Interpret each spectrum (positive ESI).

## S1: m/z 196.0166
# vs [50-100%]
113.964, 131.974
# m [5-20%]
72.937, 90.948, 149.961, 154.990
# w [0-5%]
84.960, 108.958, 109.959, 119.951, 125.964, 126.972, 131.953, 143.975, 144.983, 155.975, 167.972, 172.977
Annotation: Reads as inorganic or metal-containing ion. (p = 0.80). RT = 12.9 min

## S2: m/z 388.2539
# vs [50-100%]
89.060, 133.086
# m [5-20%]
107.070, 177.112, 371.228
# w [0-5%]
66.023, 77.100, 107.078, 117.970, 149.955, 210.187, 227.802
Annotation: [M+NH4]+ of C16H34O9, probably Octaethylene glycol, OCCOCCOCCOCCOCCOCCOCCOCCO. (p = 0.89). RT = 12.7 min.
Candidates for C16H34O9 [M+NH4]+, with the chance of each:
Octaethylene glycol, OCCOCCOCCOCCOCCOCCOCCOCCO 0.89
none of these 0.11
Assigned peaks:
371.228: C16H35O9+ (loss of NH3)
177.112: C8H17O4+ (piece *CCOCCOCCOCCO)
133.086: C6H13O3+ (piece *CCOCCOCCO)
107.070: C4H11O3+ (piece *OCCOCCO)
89.060: C4H9O2+ (piece *CCOCCO)

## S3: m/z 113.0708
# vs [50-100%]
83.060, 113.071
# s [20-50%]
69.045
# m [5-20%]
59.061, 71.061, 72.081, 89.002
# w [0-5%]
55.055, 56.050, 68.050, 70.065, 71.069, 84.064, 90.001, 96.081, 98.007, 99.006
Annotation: C5H9N2O+; most likely C5H8N2O as [M+H]+. No structure assigned. (p = 0.73). RT = 12.8 min.
Assigned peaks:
113.071: C5H9N2O+ (precursor)
83.060: C4H7N2+ (loss of CH2O)
71.061: C3H7N2+ (loss of C2H2O)
69.045: C3H5N2+ (loss of C2H4O)
59.061: C2H7N2+ (loss of C3H2O)

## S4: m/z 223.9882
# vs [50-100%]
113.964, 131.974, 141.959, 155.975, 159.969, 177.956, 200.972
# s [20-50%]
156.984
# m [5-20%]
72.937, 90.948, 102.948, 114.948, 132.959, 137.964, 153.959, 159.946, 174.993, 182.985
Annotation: Reads as inorganic or metal-containing ion. (p = 0.80). RT = 12.8 min

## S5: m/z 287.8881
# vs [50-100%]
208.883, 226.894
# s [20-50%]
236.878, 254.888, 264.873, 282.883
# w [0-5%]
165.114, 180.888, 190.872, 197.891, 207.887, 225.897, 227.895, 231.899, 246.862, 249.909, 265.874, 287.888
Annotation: Reads as inorganic or metal-containing ion. (p = 0.80). RT = 12.9 min

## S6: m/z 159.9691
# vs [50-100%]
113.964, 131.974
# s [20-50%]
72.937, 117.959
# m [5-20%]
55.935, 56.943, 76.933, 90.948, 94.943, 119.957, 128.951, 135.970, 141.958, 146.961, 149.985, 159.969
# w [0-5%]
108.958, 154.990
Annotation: Reads as inorganic or metal-containing ion. (p = 0.80). RT = 12.9 min

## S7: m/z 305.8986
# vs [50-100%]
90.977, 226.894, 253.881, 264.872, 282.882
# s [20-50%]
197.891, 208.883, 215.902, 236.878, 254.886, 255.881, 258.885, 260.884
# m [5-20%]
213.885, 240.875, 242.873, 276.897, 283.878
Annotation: Reads as inorganic or metal-containing ion. (p = 0.80). RT = 12.9 min

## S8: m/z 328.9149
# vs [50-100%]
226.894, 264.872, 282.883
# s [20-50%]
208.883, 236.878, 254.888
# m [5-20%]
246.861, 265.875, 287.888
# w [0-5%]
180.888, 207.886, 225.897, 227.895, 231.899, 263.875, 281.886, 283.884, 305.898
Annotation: Reads as inorganic or metal-containing ion. (p = 0.80). RT = 12.9 min

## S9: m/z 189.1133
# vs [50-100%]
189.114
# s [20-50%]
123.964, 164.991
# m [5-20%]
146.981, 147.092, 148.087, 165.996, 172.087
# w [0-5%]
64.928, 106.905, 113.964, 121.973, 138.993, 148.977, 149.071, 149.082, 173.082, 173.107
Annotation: Composition C10H13N4+; not identified further. A better scan would help confirm this. RT = 12.8 min

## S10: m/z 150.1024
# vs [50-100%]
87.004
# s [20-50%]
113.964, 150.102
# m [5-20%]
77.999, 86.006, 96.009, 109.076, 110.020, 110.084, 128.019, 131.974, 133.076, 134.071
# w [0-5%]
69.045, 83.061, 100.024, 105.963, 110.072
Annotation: Composition C8H12N3+; not identified further. A better scan would help confirm this. Much of the strong signal is not assigned to this ion. RT = 12.9 min

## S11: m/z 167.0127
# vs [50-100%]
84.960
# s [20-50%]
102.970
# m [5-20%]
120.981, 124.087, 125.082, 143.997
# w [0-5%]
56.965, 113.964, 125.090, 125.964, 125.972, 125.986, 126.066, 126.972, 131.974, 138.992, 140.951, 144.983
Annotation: Reads as inorganic or metal-containing ion. (p = 0.80). RT = 12.9 min

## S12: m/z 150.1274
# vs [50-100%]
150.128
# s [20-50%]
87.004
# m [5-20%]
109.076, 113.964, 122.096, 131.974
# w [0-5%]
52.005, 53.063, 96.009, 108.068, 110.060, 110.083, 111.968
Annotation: Tentative composition C10H16N+. A better scan would help confirm this. RT = 12.8 min

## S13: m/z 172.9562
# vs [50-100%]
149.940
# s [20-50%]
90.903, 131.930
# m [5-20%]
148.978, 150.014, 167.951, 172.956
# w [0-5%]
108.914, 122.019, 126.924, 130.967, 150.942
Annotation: Reads as inorganic or metal-containing ion. (p = 0.80). RT = 12.9 min

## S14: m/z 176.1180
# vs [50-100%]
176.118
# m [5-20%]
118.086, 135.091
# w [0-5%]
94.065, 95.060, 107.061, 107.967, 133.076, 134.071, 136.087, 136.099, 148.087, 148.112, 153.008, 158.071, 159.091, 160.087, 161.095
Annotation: Tentative composition C10H14N3+. (p = 0.76). RT = 12.8 min.
Assigned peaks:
176.118: C10H14N3+ (precursor)
161.095: C9H11N3+•
160.087: C9H10N3+ (loss of CH4)
159.091: C10H11N2+ (loss of NH3)
148.087: C8H10N3+ (loss of C2H4)
136.099: C8H12N2+•
136.087: C7H10N3+ (loss of C3H4)
135.091: C8H11N2+ (loss of C2H3N)
134.071: C7H8N3+ (loss of C3H6)
133.076: C8H9N2+ (loss of C2H5N)
107.061: C6H7N2+ (loss of C4H7N)
95.060: C5H7N2+ (loss of C5H7N)
94.065: C6H8N+ (loss of C4H6N2)

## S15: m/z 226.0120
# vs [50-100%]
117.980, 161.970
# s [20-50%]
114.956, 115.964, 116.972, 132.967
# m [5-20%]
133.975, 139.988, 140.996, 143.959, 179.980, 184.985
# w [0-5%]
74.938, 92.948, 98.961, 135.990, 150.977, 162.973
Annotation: Reads as inorganic or metal-containing ion. (p = 0.80). RT = 12.7 min

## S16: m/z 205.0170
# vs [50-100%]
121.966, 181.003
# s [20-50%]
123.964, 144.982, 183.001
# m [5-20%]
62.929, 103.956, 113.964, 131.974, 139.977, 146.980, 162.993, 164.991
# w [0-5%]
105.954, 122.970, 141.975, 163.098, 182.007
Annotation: Reads as inorganic or metal-containing ion. A better scan would help confirm this. (p = 0.78). RT = 12.8 min

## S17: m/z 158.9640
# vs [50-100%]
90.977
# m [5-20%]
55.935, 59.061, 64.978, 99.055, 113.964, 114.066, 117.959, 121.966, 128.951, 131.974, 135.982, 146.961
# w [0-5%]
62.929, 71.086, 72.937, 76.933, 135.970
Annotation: Reads as inorganic or metal-containing ion. (p = 0.65). RT = 12.8 min

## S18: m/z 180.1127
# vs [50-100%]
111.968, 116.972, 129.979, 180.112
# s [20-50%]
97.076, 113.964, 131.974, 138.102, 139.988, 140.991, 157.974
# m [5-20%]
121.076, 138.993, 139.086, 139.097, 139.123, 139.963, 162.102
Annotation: Composition C9H14N3O+; not identified further. A better scan would help confirm this. Much of the strong signal is not assigned to this ion. RT = 12.8 min

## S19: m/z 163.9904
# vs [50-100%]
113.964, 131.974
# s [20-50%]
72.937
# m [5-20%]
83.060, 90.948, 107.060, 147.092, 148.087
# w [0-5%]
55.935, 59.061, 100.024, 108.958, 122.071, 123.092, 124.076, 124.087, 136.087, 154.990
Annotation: Reads as inorganic or metal-containing ion. (p = 0.80). RT = 12.9 min

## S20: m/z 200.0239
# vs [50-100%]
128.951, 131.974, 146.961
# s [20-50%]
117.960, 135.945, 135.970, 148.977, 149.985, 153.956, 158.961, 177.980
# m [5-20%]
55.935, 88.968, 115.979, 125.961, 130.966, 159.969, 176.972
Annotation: Reads as inorganic or metal-containing ion. (p = 0.80). RT = 12.8 min

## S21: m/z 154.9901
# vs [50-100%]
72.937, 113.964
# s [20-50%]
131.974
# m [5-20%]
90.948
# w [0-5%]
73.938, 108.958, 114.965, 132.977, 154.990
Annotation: Reads as inorganic or metal-containing ion. (p = 0.80). RT = 12.9 min

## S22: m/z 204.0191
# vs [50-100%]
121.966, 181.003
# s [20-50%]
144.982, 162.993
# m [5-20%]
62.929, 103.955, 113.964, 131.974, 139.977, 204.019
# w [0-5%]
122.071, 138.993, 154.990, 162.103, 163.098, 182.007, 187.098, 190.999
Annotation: Reads as metal adduct ion. (p = 0.71). RT = 12.8 min

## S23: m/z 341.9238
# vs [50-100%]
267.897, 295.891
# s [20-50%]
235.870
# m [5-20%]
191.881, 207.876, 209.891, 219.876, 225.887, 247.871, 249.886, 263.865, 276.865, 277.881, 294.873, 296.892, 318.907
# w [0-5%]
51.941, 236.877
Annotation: Reads as inorganic or metal-containing ion. (p = 0.80). RT = 12.9 min

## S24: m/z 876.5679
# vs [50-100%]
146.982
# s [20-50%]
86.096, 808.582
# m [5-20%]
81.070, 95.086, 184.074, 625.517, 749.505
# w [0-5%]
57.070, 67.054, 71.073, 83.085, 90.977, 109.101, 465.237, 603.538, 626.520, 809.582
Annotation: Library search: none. Formula: undetermined. RT = 12.8 min

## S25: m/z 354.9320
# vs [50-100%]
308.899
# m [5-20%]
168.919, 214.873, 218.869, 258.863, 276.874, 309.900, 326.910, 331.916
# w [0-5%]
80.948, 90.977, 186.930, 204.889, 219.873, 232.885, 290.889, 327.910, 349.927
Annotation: Reads as inorganic or metal-containing ion. (p = 0.80). RT = 12.8 min

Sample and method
Mass spectrometer: Q Exactive
Sample: run type: pooled QC; method: Kinetex 1.7 um C18
Data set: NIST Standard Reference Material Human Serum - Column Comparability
Keywords: GNPS, NIST, Serum, Chromatography
